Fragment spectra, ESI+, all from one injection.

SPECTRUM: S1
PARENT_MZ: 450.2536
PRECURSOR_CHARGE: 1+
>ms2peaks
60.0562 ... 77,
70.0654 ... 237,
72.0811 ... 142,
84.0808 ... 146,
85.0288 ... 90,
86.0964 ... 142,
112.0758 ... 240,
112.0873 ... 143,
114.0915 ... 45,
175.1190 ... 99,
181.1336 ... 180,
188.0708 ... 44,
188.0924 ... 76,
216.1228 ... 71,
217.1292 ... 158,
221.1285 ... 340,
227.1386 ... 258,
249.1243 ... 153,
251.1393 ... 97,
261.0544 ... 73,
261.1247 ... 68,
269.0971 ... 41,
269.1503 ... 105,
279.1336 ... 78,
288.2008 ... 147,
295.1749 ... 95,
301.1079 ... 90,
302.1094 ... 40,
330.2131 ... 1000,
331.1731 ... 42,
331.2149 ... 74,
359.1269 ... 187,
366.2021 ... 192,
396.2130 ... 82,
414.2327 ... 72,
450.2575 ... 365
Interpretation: Tentative composition C18H36N5O8+. Estimated probability 0.52. Retention time: 53 s.
Peak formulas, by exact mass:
- 450.2575 C18H36N5O8+ precursor
- 414.2327 C18H32N5O6+ loss of 2 H2O
- 330.2131 C14H28N5O4+
- 295.1749 C13H27O7+
- 269.1503 C13H21N2O4+
- 269.0971 C8H17N2O8+
- 227.1386 C11H19N2O3+
- 221.1285 C12H17N2O2+
- 217.1292 C8H17N4O3+
- 216.1228 C10H18NO4+
- 188.0708 C11H10NO2+
- 181.1336 C10H17N2O+
- 175.1190 C6H15N4O2+
- 112.0873 C5H10N3+
- 112.0758 C6H10NO+
- 86.0964 C5H12N+
- 85.0288 C4H5O2+
- 84.0808 C5H10N+
- 72.0811 C4H10N+
- 70.0654 C4H8N+

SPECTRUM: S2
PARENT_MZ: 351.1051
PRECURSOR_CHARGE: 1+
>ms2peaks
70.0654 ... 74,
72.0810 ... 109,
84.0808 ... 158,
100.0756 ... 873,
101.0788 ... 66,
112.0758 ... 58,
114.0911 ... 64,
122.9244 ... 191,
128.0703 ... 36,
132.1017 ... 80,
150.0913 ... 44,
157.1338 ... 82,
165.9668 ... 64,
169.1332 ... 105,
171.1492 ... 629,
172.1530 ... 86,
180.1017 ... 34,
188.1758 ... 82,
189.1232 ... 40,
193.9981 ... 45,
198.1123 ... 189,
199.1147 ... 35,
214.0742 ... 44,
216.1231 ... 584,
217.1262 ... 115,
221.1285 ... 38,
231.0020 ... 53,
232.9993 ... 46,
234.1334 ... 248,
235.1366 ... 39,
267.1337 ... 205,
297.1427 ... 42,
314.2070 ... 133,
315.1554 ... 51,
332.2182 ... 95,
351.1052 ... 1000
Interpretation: Small ions: 157.1338 C8H17N2O+, 112.0758 C6H10NO+, 84.0808 C5H10N+, 72.0810 C4H10N+, 70.0654 C4H8N+. Possible markers: 84.0808 (lysine or pipecolate immonium). Retention time: 18 s.

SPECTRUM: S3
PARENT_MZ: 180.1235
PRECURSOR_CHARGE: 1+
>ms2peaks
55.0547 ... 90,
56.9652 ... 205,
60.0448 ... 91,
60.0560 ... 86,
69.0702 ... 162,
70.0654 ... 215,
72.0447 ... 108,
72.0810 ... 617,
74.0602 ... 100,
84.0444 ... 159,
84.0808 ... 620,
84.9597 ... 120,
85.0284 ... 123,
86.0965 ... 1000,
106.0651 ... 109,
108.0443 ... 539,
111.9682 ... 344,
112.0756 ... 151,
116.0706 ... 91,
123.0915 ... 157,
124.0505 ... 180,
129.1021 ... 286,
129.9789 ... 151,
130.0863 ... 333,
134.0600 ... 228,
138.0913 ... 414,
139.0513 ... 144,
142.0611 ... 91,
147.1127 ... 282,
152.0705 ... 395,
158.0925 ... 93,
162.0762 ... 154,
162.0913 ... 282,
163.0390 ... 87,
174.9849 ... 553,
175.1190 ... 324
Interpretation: Small ions: 123.0915 C7H11N2+, 86.0965 C5H12N+, 74.0602 C3H8NO+, 72.0810 C4H10N+, 60.0448 C2H6NO+. Possible markers: 86.0965 (leucine or isoleucine immonium). Retention time: 42 s.

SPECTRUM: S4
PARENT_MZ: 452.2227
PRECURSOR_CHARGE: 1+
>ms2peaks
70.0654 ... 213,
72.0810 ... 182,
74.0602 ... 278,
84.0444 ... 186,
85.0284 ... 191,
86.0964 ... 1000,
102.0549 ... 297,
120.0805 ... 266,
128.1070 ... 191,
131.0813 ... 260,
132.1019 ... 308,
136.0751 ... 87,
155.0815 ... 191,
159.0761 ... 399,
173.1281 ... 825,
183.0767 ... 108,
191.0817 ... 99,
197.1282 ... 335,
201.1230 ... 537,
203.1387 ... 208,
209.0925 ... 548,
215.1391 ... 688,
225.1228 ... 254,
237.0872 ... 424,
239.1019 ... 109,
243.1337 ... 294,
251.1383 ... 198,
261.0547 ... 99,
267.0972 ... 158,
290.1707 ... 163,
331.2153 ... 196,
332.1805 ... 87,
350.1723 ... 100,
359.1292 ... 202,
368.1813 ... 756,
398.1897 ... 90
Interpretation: Ion C18H34N3O10+, likely [M+H]+ of C18H33N3O10; structure open. Estimated probability 0.89. Retention time: 50 s.
Peak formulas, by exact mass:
- 368.1813 C17H26N3O6+ loss of CH8O4
- 350.1723 C17H24N3O5+
- 332.1805 C14H26N3O6+
- 290.1707 C12H24N3O5+
- 243.1337 C11H19N2O4+
- 239.1019 C11H15N2O4+
- 237.0872 C11H13N2O4+
- 225.1228 C11H17N2O3+
- 215.1391 C10H19N2O3+
- 209.0925 C10H13N2O3+
- 203.1387 C9H19N2O3+
- 201.1230 C9H17N2O3+
- 197.1282 C10H17N2O2+
- 191.0817 C10H11N2O2+
- 183.0767 C8H11N2O3+
- 173.1281 C8H17N2O2+
- 159.0761 C6H11N2O3+
- 155.0815 C7H11N2O2+
- 136.0751 C8H10NO+
- 132.1019 C6H14NO2+
- 131.0813 C5H11N2O2+
- 128.1070 C7H14NO+
- 120.0805 C8H10N+
- 102.0549 C4H8NO2+
- 86.0964 C5H12N+
- 85.0284 C4H5O2+
- 84.0444 C4H6NO+
- 74.0602 C3H8NO+
- 72.0810 C4H10N+
- 70.0654 C4H8N+

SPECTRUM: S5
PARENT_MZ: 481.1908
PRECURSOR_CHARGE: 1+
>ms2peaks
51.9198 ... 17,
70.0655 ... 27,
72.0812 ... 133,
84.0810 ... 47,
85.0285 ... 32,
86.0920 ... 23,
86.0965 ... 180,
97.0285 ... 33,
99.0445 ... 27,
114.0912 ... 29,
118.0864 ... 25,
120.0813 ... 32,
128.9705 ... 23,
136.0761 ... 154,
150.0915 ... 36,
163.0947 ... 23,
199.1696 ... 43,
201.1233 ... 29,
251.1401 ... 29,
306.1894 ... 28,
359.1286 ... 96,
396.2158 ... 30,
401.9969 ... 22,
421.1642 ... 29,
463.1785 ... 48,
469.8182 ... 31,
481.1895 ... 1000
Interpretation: Small ions: 150.0915 C9H12NO+, 136.0761 C8H10NO+, 120.0813 C8H10N+, 118.0864 C5H12NO2+, 99.0445 C5H7O2+, 97.0285 C5H5O2+, 86.0965 C5H12N+, 85.0285 C4H5O2+, 84.0810 C5H10N+, 72.0812 C4H10N+, 70.0655 C4H8N+. Possible markers: 136.0761 (tyrosine immonium), 120.0813 (phenylalanine immonium), 86.0965 (leucine or isoleucine immonium). Retention time: 106 s.

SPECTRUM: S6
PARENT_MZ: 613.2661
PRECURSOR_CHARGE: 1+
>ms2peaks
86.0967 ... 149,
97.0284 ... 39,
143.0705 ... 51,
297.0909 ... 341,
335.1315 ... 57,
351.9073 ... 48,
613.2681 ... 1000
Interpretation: Small ions: 143.0705 C7H11O3+, 86.0967 C5H12N+. Possible markers: 86.0967 (leucine or isoleucine immonium). Retention time: 51 s.

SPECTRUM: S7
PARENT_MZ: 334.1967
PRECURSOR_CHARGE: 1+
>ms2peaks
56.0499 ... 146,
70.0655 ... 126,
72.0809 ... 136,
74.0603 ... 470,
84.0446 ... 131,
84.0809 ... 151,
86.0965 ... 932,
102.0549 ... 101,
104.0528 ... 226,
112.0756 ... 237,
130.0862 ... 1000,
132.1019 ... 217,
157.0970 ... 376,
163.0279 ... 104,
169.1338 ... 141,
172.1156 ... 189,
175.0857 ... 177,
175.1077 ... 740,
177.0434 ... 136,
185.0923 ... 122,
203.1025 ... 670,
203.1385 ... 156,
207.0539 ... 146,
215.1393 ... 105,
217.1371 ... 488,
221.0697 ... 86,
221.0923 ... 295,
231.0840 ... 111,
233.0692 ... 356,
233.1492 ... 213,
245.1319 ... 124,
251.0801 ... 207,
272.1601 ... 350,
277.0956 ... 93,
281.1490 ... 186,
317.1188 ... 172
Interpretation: [M+H]+ of C14H27N3O6; a weak lead is Thr-Thr-Leu, CC(C)CC(NC(=O)C(NC(=O)C(N)C(C)O)C(C)O)C(=O)O or something close to it. Estimated probability 0.51. Retention time: 74 s.
Peak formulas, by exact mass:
- 281.1490 C14H21N2O4+ loss of 2 H2O + NH3
- 272.1601 C12H22N3O4+ loss of C2H6O2
- 233.1492 C10H21N2O4+
- 231.0840 C8H13N3O5+•
- 221.0923 C11H13N2O3+
- 215.1393 C10H19N2O3+
- 203.1385 C9H19N2O3+
- 203.1025 C8H15N2O4+
- 185.0923 C8H13N2O3+
- 175.1077 C7H15N2O3+
- 175.0857 C10H11N2O+
- 169.1338 C9H17N2O+
- 157.0970 C7H13N2O2+
- 132.1019 C6H14NO2+
- 130.0862 C6H12NO2+
- 112.0756 C6H10NO+
- 102.0549 C4H8NO2+
- 86.0965 C5H12N+
- 84.0809 C5H10N+
- 84.0446 C4H6NO+
- 74.0603 C3H8NO+
- 72.0809 C4H10N+
- 70.0655 C4H8N+
- 56.0499 C3H6N+
Structure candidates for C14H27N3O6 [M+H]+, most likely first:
- Thr-Thr-Leu, CC(C)CC(NC(=O)C(NC(=O)C(N)C(C)O)C(C)O)C(=O)O (14%)
- Thr-Thr-Ile, CCC(C)C(NC(=O)C(NC(=O)C(N)C(C)O)C(C)O)C(=O)O (11%)
- something else (75%)

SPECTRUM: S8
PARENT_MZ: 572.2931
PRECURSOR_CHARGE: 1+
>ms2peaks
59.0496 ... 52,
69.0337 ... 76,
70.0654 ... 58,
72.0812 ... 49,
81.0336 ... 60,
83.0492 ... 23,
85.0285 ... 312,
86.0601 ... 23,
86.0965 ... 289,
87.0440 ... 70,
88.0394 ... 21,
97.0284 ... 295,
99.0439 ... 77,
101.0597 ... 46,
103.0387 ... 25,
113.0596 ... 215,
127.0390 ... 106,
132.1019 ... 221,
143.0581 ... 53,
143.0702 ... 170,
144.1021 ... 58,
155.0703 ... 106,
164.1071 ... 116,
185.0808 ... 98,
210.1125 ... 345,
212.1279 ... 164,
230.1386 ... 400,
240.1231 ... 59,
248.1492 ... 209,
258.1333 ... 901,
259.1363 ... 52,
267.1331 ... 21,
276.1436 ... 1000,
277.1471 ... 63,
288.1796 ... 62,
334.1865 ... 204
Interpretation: Ion C24H46NO14+, likely [M+H]+ of C24H45NO14; structure open. Estimated probability 0.74. Retention time: 40 s.
Peak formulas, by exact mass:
- 334.1865 C15H28NO7+
- 288.1796 C14H26NO5+
- 276.1436 C12H22NO6+
- 258.1333 C12H20NO5+
- 248.1492 C11H22NO5+
- 240.1231 C12H18NO4+
- 230.1386 C11H20NO4+
- 212.1279 C11H18NO3+
- 210.1125 C11H16NO3+
- 185.0808 C9H13O4+
- 164.1071 C10H14NO+
- 155.0703 C8H11O3+
- 144.1021 C7H14NO2+
- 143.0702 C7H11O3+
- 132.1019 C6H14NO2+
- 127.0390 C6H7O3+
- 113.0596 C6H9O2+
- 101.0597 C5H9O2+
- 99.0439 C5H7O2+
- 97.0284 C5H5O2+
- 87.0440 C4H7O2+
- 86.0965 C5H12N+
- 85.0285 C4H5O2+
- 81.0336 C5H5O+
- 72.0812 C4H10N+
- 70.0654 C4H8N+
- 69.0337 C4H5O+
- 59.0496 C3H7O+

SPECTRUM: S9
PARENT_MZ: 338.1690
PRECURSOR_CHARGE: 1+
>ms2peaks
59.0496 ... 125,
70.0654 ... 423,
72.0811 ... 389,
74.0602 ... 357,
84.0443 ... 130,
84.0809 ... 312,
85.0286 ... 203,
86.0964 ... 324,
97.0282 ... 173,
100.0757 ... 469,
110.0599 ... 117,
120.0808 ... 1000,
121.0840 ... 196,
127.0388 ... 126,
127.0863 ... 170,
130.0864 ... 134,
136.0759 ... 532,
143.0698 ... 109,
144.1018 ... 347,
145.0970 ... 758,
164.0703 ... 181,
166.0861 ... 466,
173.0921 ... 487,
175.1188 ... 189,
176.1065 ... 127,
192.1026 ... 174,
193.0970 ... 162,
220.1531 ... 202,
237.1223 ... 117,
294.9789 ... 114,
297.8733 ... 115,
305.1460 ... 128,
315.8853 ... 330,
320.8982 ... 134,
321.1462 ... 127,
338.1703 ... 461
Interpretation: [M+H]+ of C16H23N3O5; a weak lead is Thr-Ala-Phe, CC(NC(=O)C(N)C(C)O)C(=O)NC(Cc1ccccc1)C(=O)O or something close to it. Estimated probability 0.51. Retention time: 98 s.
Peak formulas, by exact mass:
- 338.1703 C16H24N3O5+ precursor
- 321.1462 C16H21N2O5+ loss of NH3
- 237.1223 C12H17N2O3+
- 193.0970 C10H13N2O2+
- 192.1026 C11H14NO2+
- 176.1065 C11H14NO+
- 173.0921 C7H13N2O3+
- 166.0861 C9H12NO2+
- 164.0703 C9H10NO2+
- 145.0970 C6H13N2O2+
- 144.1018 C7H14NO2+
- 143.0698 C7H11O3+
- 136.0759 C8H10NO+
- 130.0864 C6H12NO2+
- 127.0863 C6H11N2O+
- 127.0388 C6H7O3+
- 120.0808 C8H10N+
- 110.0599 C6H8NO+
- 100.0757 C5H10NO+
- 97.0282 C5H5O2+
- 86.0964 C5H12N+
- 85.0286 C4H5O2+
- 84.0809 C5H10N+
- 84.0443 C4H6NO+
- 74.0602 C3H8NO+
- 72.0811 C4H10N+
- 70.0654 C4H8N+
- 59.0496 C3H7O+
Structure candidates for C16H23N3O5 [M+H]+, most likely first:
- Thr-Ala-Phe, CC(NC(=O)C(N)C(C)O)C(=O)NC(Cc1ccccc1)C(=O)O (27%)
- Ala-Thr-Phe, CC(N)C(=O)NC(C(=O)NC(Cc1ccccc1)C(=O)O)C(C)O (5%)
- something else (68%)

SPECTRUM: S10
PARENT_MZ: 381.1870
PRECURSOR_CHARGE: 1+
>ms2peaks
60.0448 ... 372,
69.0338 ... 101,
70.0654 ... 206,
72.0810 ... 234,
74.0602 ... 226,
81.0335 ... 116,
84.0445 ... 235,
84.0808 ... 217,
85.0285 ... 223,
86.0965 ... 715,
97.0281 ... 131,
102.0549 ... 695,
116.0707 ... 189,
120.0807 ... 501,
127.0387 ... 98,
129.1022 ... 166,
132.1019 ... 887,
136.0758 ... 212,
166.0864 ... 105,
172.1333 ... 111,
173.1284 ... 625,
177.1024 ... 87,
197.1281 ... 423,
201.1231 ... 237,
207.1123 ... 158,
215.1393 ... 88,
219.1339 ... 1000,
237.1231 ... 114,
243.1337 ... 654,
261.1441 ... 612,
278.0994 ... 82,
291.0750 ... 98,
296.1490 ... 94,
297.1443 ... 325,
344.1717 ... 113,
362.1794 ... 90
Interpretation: Ion C15H29N2O9+, likely [M+H]+ of C15H28N2O9; structure open. Estimated probability 0.71. Retention time: 55 s.
Peak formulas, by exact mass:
- 297.1443 C14H21N2O5+ loss of CH8O4
- 261.1441 C11H21N2O5+
- 243.1337 C11H19N2O4+
- 237.1231 C12H17N2O3+
- 219.1339 C9H19N2O4+
- 215.1393 C10H19N2O3+
- 207.1123 C11H15N2O2+
- 201.1231 C9H17N2O3+
- 197.1281 C10H17N2O2+
- 177.1024 C10H13N2O+
- 173.1284 C8H17N2O2+
- 172.1333 C9H18NO2+
- 166.0864 C9H12NO2+
- 136.0758 C8H10NO+
- 132.1019 C6H14NO2+
- 129.1022 C6H13N2O+
- 127.0387 C6H7O3+
- 120.0807 C8H10N+
- 116.0707 C5H10NO2+
- 102.0549 C4H8NO2+
- 97.0281 C5H5O2+
- 86.0965 C5H12N+
- 85.0285 C4H5O2+
- 84.0808 C5H10N+
- 84.0445 C4H6NO+
- 81.0335 C5H5O+
- 74.0602 C3H8NO+
- 72.0810 C4H10N+
- 70.0654 C4H8N+
- 69.0338 C4H5O+
- 60.0448 C2H6NO+

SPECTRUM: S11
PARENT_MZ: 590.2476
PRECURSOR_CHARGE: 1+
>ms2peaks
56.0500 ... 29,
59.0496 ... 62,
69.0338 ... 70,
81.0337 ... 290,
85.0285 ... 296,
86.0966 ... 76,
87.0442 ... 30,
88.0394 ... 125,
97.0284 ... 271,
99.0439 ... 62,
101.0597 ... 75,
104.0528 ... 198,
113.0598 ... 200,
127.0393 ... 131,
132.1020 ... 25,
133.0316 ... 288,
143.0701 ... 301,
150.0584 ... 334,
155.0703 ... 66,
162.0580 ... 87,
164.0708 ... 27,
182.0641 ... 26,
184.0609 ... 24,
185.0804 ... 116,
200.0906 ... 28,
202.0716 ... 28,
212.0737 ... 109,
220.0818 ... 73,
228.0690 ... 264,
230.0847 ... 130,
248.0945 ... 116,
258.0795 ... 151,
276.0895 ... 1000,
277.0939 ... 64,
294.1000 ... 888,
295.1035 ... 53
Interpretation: Small ions: 127.0393 C6H7O3+, 113.0598 C6H9O2+, 88.0394 C3H6NO2+, 86.0966 C5H12N+, 85.0285 C4H5O2+, 81.0337 C5H5O+, 69.0338 C4H5O+, 59.0496 C3H7O+. Retention time: 40 s.

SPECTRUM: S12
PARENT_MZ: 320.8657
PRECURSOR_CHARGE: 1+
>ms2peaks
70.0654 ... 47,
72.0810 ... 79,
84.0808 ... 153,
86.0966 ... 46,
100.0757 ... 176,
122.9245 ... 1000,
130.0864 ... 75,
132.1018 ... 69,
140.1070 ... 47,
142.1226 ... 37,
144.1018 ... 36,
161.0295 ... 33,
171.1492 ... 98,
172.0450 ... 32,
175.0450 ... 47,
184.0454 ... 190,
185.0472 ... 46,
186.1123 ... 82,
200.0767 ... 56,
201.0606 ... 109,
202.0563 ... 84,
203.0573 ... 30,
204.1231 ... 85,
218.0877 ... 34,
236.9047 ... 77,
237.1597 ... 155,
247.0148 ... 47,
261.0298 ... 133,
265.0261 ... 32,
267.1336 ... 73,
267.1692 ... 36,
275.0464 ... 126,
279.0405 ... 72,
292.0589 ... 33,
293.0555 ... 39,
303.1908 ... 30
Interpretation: Small ions: 84.0808 C5H10N+, 72.0810 C4H10N+. Possible markers: 84.0808 (lysine or pipecolate immonium). Retention time: 19 s.

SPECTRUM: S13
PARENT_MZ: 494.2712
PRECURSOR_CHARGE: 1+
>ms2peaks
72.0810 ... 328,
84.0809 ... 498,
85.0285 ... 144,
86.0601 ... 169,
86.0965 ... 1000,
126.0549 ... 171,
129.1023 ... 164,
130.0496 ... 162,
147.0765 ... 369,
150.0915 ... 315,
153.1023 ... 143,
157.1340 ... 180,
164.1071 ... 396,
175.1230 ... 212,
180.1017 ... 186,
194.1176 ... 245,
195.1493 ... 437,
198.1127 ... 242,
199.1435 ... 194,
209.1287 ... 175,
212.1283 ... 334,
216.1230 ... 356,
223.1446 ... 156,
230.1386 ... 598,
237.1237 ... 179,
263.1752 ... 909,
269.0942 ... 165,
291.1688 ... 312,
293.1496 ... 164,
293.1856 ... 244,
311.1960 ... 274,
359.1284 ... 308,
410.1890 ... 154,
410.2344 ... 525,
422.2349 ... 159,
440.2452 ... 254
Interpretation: Small ions: 164.1071 C10H14NO+, 157.1340 C8H17N2O+, 153.1023 C8H13N2O+, 150.0915 C9H12NO+, 147.0765 C5H11N2O3+, 130.0496 C5H8NO3+, 129.1023 C6H13N2O+, 86.0965 C5H12N+, 86.0601 C4H8NO+, 85.0285 C4H5O2+, 84.0809 C5H10N+, 72.0810 C4H10N+. Possible markers: 86.0965 (leucine or isoleucine immonium), 84.0809 (lysine or pipecolate immonium). Retention time: 40 s.

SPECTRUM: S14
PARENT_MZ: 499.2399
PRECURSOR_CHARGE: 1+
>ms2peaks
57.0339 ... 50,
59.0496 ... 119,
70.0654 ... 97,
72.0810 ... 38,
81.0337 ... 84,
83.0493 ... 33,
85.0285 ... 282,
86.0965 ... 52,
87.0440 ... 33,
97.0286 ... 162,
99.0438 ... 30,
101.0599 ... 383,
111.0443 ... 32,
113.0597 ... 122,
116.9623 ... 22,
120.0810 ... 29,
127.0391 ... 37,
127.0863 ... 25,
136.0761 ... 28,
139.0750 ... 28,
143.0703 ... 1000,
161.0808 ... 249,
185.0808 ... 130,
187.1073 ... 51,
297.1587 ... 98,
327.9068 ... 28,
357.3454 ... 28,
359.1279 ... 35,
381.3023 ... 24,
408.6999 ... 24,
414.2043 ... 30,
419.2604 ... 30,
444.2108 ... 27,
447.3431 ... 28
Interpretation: Ion C21H39O13+, likely [M+H]+ of C21H38O13; structure open. Estimated probability 0.84. Retention time: 104 s.
Peak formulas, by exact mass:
- 185.0808 C9H13O4+
- 161.0808 C7H13O4+
- 143.0703 C7H11O3+
- 113.0597 C6H9O2+
- 101.0599 C5H9O2+
- 97.0286 C5H5O2+
- 85.0285 C4H5O2+
- 81.0337 C5H5O+
- 59.0496 C3H7O+
- 57.0339 C3H5O+

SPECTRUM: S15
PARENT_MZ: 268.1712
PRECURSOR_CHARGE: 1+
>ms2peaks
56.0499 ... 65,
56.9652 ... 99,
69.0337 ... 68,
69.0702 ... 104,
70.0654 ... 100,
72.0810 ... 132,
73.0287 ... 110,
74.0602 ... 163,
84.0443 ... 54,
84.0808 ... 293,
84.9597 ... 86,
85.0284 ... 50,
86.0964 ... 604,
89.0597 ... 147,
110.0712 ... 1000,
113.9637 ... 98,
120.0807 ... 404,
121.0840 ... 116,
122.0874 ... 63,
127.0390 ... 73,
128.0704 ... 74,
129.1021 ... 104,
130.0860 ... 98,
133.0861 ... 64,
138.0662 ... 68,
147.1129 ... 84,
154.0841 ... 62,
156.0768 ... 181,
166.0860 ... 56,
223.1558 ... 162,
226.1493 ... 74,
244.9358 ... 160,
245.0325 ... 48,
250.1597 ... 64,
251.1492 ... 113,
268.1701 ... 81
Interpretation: Small ions: 120.0807 C8H10N+, 86.0964 C5H12N+, 84.0808 C5H10N+, 84.0443 C4H6NO+, 74.0602 C3H8NO+, 72.0810 C4H10N+, 70.0654 C4H8N+, 69.0702 C5H9+, 69.0337 C4H5O+, 56.0499 C3H6N+. Possible markers: 120.0807 (phenylalanine immonium), 86.0964 (leucine or isoleucine immonium), 84.0808 (lysine or pipecolate immonium). Retention time: 91 s.

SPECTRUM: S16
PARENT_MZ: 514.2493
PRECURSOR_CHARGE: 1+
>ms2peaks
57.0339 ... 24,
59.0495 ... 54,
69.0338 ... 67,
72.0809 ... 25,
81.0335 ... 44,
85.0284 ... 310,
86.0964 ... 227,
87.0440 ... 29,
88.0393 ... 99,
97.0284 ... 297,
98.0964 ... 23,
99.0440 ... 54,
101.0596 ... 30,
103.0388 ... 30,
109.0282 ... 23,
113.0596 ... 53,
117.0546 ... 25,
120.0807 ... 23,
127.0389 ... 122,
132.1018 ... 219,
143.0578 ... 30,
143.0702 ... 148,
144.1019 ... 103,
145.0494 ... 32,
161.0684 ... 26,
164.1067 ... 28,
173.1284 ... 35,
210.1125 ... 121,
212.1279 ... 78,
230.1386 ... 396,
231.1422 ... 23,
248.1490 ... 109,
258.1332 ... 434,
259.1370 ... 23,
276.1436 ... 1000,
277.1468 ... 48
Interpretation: Ranked ion formulas (unconfirmed): C21H40NO13+ (score 0.89, explains 100%). Assuming C21H40NO13+: fragment formulas: 276.1436 C12H22NO6+, 258.1332 C12H20NO5+, 248.1490 C11H22NO5+, 230.1386 C11H20NO4+, 212.1279 C11H18NO3+, 210.1125 C11H16NO3+, 144.1019 C7H14NO2+, 143.0702 C7H11O3+, 132.1018 C6H14NO2+, 127.0389 C6H7O3+, 113.0596 C6H9O2+, 99.0440 C5H7O2+, 97.0284 C5H5O2+, 88.0393 C3H6NO2+, 86.0964 C5H12N+, 85.0284 C4H5O2+, 81.0335 C5H5O+, 69.0338 C4H5O+, 59.0495 C3H7O+. Retention time: 28 s.

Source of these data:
Source: Homo sapiens
MS platform: Q Exactive
Study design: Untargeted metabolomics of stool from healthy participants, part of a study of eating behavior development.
Sample: clinical group: healthy; method: C18 RP-UHPLC, Q Exactive, positive mode; extract: ethanol-water (9:1); material: stool
Title: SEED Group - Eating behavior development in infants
Tags: Metabolomics
